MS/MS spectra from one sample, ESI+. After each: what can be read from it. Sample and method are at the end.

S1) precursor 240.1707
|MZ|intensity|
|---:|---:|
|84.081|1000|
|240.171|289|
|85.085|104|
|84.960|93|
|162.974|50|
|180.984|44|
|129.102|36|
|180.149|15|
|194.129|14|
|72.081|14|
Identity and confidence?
By mass alone: 84.081 C5H10N+. Eluted at 1.9 min.

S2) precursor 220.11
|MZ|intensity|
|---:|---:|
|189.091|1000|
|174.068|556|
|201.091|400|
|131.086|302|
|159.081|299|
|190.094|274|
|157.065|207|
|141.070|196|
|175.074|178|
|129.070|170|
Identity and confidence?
By mass alone: 141.070 C11H9+, 131.086 C10H11+, 129.070 C10H9+. Eluted at 1.9 min.

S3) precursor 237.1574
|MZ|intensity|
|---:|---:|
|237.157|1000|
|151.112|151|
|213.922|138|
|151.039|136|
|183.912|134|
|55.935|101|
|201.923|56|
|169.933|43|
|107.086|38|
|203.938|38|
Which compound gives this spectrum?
Likely inorganic or metal-containing ion. Eluted at 1.9 min.

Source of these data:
Species: Euphorbiaceae
Instrument: Q-Exactive Plus
Preparation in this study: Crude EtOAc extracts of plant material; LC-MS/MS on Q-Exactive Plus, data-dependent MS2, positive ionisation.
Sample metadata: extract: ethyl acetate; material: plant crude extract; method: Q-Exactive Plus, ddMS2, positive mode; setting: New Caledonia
Project: New Caledonian Euphorbiaceae part2
